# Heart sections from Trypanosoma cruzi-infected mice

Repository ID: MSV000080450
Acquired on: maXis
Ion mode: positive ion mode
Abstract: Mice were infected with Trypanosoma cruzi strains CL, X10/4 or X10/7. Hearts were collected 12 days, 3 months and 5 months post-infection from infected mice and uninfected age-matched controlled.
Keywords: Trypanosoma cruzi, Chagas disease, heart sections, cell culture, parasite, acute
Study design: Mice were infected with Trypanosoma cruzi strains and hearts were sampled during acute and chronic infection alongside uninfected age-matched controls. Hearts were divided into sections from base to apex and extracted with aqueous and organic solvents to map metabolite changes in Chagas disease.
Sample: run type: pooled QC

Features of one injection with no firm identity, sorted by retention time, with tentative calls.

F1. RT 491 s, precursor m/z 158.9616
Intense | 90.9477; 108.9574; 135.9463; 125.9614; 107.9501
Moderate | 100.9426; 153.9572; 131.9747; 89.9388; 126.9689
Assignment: Likely inorganic or metal-containing ion. (p = 0.80)

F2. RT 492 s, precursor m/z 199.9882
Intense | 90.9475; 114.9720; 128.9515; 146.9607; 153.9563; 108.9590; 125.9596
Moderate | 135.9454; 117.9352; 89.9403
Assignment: Likely inorganic or metal-containing ion. (p = 0.80)

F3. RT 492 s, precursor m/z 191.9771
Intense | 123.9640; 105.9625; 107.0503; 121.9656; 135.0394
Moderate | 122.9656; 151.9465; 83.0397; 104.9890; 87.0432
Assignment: Likely inorganic or metal-containing ion. (p = 0.65)

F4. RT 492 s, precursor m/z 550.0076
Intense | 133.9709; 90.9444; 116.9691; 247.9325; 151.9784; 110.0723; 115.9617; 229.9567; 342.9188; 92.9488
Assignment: Likely inorganic or metal-containing ion. (p = 0.65)

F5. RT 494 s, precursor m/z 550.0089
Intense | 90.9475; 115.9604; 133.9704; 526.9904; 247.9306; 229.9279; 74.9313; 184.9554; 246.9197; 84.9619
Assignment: Likely inorganic or metal-containing ion. (p = 0.65)

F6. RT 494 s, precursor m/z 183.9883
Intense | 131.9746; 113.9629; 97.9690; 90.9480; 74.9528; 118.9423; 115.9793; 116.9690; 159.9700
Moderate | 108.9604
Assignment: Likely inorganic or metal-containing ion. (p = 0.80)

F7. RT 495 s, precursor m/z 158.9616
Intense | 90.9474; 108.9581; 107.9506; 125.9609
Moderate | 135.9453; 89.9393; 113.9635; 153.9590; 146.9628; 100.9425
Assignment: Likely inorganic or metal-containing ion. (p = 0.80)

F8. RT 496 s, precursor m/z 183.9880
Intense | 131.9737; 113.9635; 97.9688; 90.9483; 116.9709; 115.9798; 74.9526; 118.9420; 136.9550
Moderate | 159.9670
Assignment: Likely inorganic or metal-containing ion. (p = 0.80)

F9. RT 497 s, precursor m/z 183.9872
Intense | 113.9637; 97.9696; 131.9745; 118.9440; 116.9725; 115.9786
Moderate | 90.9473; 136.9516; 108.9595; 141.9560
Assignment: Likely inorganic or metal-containing ion. (p = 0.80)

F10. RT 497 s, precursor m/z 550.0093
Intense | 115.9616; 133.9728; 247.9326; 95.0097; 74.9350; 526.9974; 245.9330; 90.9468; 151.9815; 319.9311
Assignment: Likely inorganic or metal-containing ion. (p = 0.65)

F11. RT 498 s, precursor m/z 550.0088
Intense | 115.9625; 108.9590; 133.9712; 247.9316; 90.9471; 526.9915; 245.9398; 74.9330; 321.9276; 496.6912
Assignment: Likely inorganic or metal-containing ion. (p = 0.65)

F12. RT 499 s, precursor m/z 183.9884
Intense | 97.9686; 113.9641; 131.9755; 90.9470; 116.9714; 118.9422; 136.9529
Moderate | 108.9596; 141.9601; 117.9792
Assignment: Likely inorganic or metal-containing ion. (p = 0.80)

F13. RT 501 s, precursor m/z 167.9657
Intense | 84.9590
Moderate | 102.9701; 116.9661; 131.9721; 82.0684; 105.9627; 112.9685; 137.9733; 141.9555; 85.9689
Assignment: Likely inorganic or metal-containing ion. (p = 0.65)

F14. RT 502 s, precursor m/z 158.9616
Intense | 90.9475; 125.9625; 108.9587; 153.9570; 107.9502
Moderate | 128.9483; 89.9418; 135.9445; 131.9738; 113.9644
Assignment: Likely inorganic or metal-containing ion. (p = 0.80)

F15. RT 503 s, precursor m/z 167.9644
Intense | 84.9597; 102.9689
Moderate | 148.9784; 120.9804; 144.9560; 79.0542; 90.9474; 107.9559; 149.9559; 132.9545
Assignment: Likely inorganic or metal-containing ion. (p = 0.80)

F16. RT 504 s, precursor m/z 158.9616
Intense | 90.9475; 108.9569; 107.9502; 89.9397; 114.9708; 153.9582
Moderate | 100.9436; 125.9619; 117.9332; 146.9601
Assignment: Likely inorganic or metal-containing ion. (p = 0.80)

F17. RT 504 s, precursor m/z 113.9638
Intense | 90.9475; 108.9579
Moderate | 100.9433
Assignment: Likely inorganic or metal-containing ion. (p = 0.80)

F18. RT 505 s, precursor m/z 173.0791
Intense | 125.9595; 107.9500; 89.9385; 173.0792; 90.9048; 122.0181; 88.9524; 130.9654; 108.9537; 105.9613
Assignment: No formula scored well. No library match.

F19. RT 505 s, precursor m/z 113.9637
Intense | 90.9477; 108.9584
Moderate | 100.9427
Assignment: Likely inorganic or metal-containing ion. (p = 0.80)

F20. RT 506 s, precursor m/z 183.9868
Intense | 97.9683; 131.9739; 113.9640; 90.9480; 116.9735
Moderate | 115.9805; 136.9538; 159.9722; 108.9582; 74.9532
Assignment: Likely inorganic or metal-containing ion. (p = 0.80)

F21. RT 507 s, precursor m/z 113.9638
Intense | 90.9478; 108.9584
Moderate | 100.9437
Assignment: Likely inorganic or metal-containing ion. (p = 0.80)

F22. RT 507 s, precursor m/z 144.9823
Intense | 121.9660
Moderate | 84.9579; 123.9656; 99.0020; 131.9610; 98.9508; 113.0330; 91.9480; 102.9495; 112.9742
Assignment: Likely inorganic or metal-containing ion. (p = 0.80)

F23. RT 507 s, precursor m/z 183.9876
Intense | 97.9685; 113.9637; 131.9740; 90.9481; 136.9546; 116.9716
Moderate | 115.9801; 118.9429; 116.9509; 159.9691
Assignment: Likely inorganic or metal-containing ion. (p = 0.80)

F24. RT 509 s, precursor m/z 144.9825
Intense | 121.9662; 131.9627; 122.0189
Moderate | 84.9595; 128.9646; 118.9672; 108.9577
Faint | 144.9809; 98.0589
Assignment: Likely inorganic or metal-containing ion. A better scan would help confirm this. (p = 0.78)

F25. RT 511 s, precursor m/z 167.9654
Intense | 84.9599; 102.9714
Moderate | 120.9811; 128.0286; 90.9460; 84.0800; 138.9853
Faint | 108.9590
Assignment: Likely inorganic or metal-containing ion. (p = 0.80)
